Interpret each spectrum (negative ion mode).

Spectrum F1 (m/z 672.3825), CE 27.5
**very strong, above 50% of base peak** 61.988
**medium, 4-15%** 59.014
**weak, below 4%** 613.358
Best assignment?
By mass alone: 59.014 C2H3O2-.

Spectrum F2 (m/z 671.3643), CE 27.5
**very strong, above 50% of base peak** 59.014 [C2H3O2-]
**strong, 15-50%** 71.014 [C3H3O2-], 85.029 [C4H5O2-], 89.024 [C3H5O3-], 101.024 [C4H5O3-], 113.024 [C5H5O3-], 611.343, 629.354 [C32H53O12-]
**medium, 4-15%** 73.029 [C3H5O2-], 83.014 [C4H3O2-], 95.014 [C5H3O2-], 99.009 [C4H3O3-], 119.035 [C4H7O4-], 143.035 [C6H7O4-], 161.046 [C6H9O5-], 467.301, 612.346, 630.358
What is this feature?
Best ion formula, uncertain: C34H55O13-.

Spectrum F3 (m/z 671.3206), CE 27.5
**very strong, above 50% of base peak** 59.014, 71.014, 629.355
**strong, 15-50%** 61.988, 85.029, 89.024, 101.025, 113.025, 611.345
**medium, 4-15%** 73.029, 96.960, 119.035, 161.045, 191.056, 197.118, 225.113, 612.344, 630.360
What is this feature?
By mass alone: 113.025 C5H5O3-, 101.025 C4H5O3-, 89.024 C3H5O3-, 85.029 C4H5O2-, 73.029 C3H5O2-, 71.014 C3H3O2-, 59.014 C2H3O2-.

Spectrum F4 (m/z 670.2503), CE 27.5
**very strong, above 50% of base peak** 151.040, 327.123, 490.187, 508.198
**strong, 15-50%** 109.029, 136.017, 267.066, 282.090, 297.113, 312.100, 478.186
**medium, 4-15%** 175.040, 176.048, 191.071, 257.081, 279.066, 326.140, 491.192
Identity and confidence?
Losses from the precursor: C6H10O5 to 508.198, C6H12O6 to 490.187. By mass alone: 109.029 C6H5O2-.

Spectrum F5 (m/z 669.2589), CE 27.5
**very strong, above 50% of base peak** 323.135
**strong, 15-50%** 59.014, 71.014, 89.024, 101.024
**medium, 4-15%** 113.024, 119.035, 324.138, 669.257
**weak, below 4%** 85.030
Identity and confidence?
By mass alone: 113.024 C5H5O3-, 101.024 C4H5O3-, 89.024 C3H5O3-, 71.014 C3H3O2-, 59.014 C2H3O2-.

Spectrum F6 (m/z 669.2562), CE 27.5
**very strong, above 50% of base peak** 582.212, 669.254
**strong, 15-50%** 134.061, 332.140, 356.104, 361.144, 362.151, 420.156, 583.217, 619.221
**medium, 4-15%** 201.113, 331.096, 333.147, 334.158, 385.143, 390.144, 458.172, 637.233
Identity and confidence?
Losses from the precursor: CH4O to 637.233.

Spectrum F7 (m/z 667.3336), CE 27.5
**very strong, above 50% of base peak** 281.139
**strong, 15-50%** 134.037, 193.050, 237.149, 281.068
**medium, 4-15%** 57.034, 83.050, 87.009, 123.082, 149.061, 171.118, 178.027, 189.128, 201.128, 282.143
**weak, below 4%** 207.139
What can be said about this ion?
By mass alone: 171.118 C13H15-, 123.082 C8H11O-, 87.009 C3H3O3-.

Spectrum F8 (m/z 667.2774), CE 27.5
**very strong, above 50% of base peak** 635.251 [C36H35N4O7-]
**strong, 15-50%** 171.103 [C9H15O3-], 489.194, 636.255, 667.276 [precursor]
**medium, 4-15%** 61.988, 211.087 [C13H11N2O-], 237.068 [C14H9N2O2-], 277.217 [C18H29O2-], 299.045, 475.176, 490.199, 533.181, 549.213
**weak, below 4%** 637.264
Annotation?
Best ion formula, uncertain: C37H39N4O8-.

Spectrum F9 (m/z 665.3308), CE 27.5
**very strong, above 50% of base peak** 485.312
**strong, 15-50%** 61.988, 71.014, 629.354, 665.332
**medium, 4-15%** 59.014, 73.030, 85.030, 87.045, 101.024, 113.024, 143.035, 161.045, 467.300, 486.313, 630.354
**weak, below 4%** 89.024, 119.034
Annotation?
By mass alone: 101.024 C4H5O3-, 87.045 C4H7O2-, 85.030 C4H5O2-, 71.014 C3H3O2-, 59.014 C2H3O2-.

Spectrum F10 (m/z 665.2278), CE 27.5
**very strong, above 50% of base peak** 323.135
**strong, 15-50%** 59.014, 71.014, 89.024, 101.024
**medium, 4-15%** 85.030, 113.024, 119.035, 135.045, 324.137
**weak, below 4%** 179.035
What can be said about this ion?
By mass alone: 113.024 C5H5O3-, 101.024 C4H5O3-, 89.024 C3H5O3-, 71.014 C3H3O2-, 59.014 C2H3O2-.

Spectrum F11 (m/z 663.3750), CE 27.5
**very strong, above 50% of base peak** 59.014 [C2H3O2-]
**medium, 4-15%** 71.014 [C3H3O2-], 89.024 [C3H5O3-], 101.024 [C4H5O3-], 119.035 [C4H7O4-]
**weak, below 4%** 61.988, 179.056
What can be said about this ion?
Tentatively Medicagenic acid 3-O-beta-D-glucoside, CC1(C)CCC2(C(=O)O)CCC3(C)C(=CCC4C5(C)CC(O)C(OC6OC(CO)C(O)C(O)C6O)C(C)(C(=O)O)C5CCC43C)C2C1 or a related isomer (C36H56O11, [M-H]-).

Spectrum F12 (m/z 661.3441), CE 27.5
**very strong, above 50% of base peak** 59.014 [C2H3O2-], 80.965, 89.024 [C3H5O3-], 277.217 [C18H29O2-], 341.108, 577.268 [C30H41O11-]
**strong, 15-50%** 71.014 [C3H3O2-], 87.009 [C3H3O3-], 101.024 [C4H5O3-], 113.024 [C5H5O3-], 119.035 [C4H7O4-], 179.056 [C6H11O6-], 225.007, 323.098, 579.271
**medium, 4-15%** 61.988, 78.959, 164.986
Identity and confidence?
Best ion formula, uncertain: C32H53O14-.

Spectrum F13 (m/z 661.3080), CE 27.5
**very strong, above 50% of base peak** 183.139 [C11H19O2-], 661.308 [precursor]
**strong, 15-50%** 99.009 [C4H3O3-]
**medium, 4-15%** 59.014 [C2H3O2-], 71.014 [C3H3O2-], 89.024 [C3H5O3-], 95.050 [C6H7O-], 97.066 [C6H9O-], 101.025 [C4H5O3-], 135.082 [C9H11O-], 153.092 [C9H13O2-], 165.128 [C11H17O-], 197.082 [C10H13O4-], 215.093 [C10H15O5-], 227.129 [C12H19O4-], 463.218, 617.316, 643.298 [C31H47O14-]
Identity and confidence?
Best ion formula, uncertain: C31H49O15-.

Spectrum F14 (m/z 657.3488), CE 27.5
**very strong, above 50% of base peak** 629.354 [C32H53O12-]
**strong, 15-50%** 59.014 [C2H3O2-], 71.014 [C3H3O2-], 85.030 [C4H5O2-], 89.024 [C3H5O3-], 101.024 [C4H5O3-], 630.359
**medium, 4-15%** 61.988, 73.029 [C3H5O2-], 83.014 [C4H3O2-], 99.009 [C4H3O3-], 113.024 [C5H5O3-], 119.035 [C4H7O4-], 209.117, 211.134 [C12H19O3-], 467.302 [C26H43O7-]
**weak, below 4%** 95.014, 161.045
Best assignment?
Best ion formula, uncertain: C33H53O13-.

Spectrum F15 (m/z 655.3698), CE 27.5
**very strong, above 50% of base peak** 59.014 [C2H3O2-], 61.988, 71.014 [C3H3O2-], 101.024 [C4H5O3-], 163.061 [C6H11O5-]
**strong, 15-50%** 73.029 [C3H5O2-], 85.029 [C4H5O2-], 89.025 [C3H5O3-], 103.040 [C4H7O3-], 119.035 [C4H7O4-], 205.072 [C8H13O6-], 595.349 [C32H51O10-]
**medium, 4-15%** 83.014 [C4H3O2-], 87.009 [C3H3O3-], 113.025 [C5H5O3-], 131.035 [C5H7O4-], 143.035 [C6H7O4-], 449.290
Annotation?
Best ion formula, uncertain: C34H55O12-.

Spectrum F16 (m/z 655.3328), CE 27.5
**very strong, above 50% of base peak** 173.045 [C7H9O5-]
**strong, 15-50%** 93.035 [C6H5O-], 481.280, 655.326
**medium, 4-15%** 59.014 [C2H3O2-], 67.019 [C4H3O-], 71.014 [C3H3O2-], 85.029 [C4H5O2-], 101.025 [C4H5O3-], 111.045 [C6H7O2-], 137.024 [C7H5O3-], 155.035 [C7H7O4-]
**weak, below 4%** 113.024, 303.230
Best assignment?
Best ion formula, uncertain: C33H51O13-.

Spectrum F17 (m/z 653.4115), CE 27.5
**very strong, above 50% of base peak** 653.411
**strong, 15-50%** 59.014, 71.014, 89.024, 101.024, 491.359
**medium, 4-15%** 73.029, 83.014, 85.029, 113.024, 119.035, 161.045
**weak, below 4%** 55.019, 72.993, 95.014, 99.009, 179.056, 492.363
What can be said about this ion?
Losses from the precursor: C6H10O5 to 491.359. Ranked ion formulas (unconfirmed): C32H61O13-, score 0.87. If C32H61O13-: main product ions: 491.359 C26H51O8-, 179.056 C6H11O6-, 161.045 C6H9O5-, 119.035 C4H7O4-, 113.024 C5H5O3-, 101.024 C4H5O3-, 99.009 C4H3O3-, 95.014 C5H3O2-, 89.024 C3H5O3-, 85.029 C4H5O2-, 83.014 C4H3O2-, 73.029 C3H5O2-, 72.993 C2HO3-, 71.014 C3H3O2-, 59.014 C2H3O2-, 55.019 C3H3O-.

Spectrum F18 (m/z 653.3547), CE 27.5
**very strong, above 50% of base peak** 113.061 [C6H9O2-], 653.354 [precursor]
**strong, 15-50%** 59.014 [C2H3O2-], 71.014 [C3H3O2-], 89.024 [C3H5O3-], 101.024 [C4H5O3-], 119.035 [C4H7O4-]
**medium, 4-15%** 85.030 [C4H5O2-], 113.025 [C5H5O3-], 179.056 [C6H11O6-], 351.269 [C25H35O-], 393.280 [C27H37O2-]
**weak, below 4%** 73.029, 143.035, 161.045 [C6H9O5-], 349.254
Identity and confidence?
Best ion formula, uncertain: C34H53O12-.

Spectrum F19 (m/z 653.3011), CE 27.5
**very strong, above 50% of base peak** 78.959 [O3P-]
**strong, 15-50%** 653.301 [precursor]
**medium, 4-15%** 149.001 [C4H6O4P-], 447.134 [C19H29O8P2-]
**weak, below 4%** 285.127
What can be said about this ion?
Best ion formula, uncertain: C33H51O9P2-.

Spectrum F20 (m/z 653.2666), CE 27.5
**very strong, above 50% of base peak** 653.266 [precursor]
**strong, 15-50%** 59.014 [C2H3O2-], 171.103 [C9H15O3-], 211.134 [C12H19O3-]
**medium, 4-15%** 61.988, 71.014 [C3H3O2-], 83.014 [C4H3O2-], 89.024 [C3H5O3-], 101.025 [C4H5O3-], 116.929, 193.123 [C12H17O2-], 255.124 [C13H19O5-], 397.136 [C15H25O12-], 415.146 [C15H27O13-]
**weak, below 4%** 73.029 [C3H5O2-], 85.029 [C4H5O2-], 113.024 [C5H5O3-], 119.035 [C4H7O4-]
Which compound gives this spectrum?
Best ion formula, uncertain: C28H45O17-.

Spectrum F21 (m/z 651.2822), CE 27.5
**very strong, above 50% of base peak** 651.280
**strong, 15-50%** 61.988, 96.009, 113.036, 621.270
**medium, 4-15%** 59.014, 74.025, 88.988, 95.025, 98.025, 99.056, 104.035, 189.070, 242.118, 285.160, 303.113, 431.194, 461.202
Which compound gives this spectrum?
By mass alone: 113.036 C4H5N2O2-, 104.035 C3H6NO3-, 99.056 C4H7N2O-, 98.025 C4H4NO2-, 96.009 C4H2NO2-, 95.025 C4H3N2O-, 74.025 C2H4NO2-, 59.014 C2H3O2-. Ranked ion formulas (unconfirmed): C29H43N6O9S-, score 0.18.

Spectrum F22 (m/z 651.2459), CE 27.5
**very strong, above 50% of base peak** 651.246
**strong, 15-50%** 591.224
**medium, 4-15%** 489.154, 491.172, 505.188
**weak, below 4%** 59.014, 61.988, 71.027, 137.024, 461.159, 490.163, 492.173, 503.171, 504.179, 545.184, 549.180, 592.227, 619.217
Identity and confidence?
Losses from the precursor: C6H10O4 to 505.188. By mass alone: 59.014 C2H3O2-.

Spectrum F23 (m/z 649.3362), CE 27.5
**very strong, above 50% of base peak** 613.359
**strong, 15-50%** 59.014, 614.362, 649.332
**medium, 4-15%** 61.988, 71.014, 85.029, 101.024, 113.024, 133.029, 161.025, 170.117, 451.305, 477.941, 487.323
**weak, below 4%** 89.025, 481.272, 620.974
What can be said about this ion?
By mass alone: 101.024 C4H5O3-, 85.029 C4H5O2-, 71.014 C3H3O2-, 59.014 C2H3O2-.

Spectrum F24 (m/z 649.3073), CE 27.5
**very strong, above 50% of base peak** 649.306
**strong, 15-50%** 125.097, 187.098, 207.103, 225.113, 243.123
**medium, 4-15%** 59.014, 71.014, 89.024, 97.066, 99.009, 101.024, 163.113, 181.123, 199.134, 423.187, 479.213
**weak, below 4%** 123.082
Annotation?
By mass alone: 125.097 C8H13O-, 123.082 C8H11O-, 101.024 C4H5O3-, 99.009 C4H3O3-, 97.066 C6H9O-, 89.024 C3H5O3-, 71.014 C3H3O2-, 59.014 C2H3O2-.

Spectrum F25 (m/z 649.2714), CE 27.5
**very strong, above 50% of base peak** 649.271 [precursor]
**strong, 15-50%** 59.014 [C2H3O2-], 71.014 [C3H3O2-], 399.202
**medium, 4-15%** 61.988, 75.009 [C2H3O3-], 85.030 [C4H5O2-], 87.009 [C3H3O3-], 89.025 [C3H5O3-], 99.009 [C4H3O3-], 101.025 [C4H5O3-], 113.025 [C5H5O3-], 237.149 [C14H21O3-]
**weak, below 4%** 57.034 [C3H5O-], 72.993 [C2HO3-], 73.029 [C3H5O2-], 95.014 [C5H3O2-], 249.060
What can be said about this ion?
The ion is C29H45O16-.

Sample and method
Source given for the study: Lycium chinense
MS platform: Q Exactive
Dataset: Reference metabolome of Lycium chinense, several tissues, redundant spectra removed
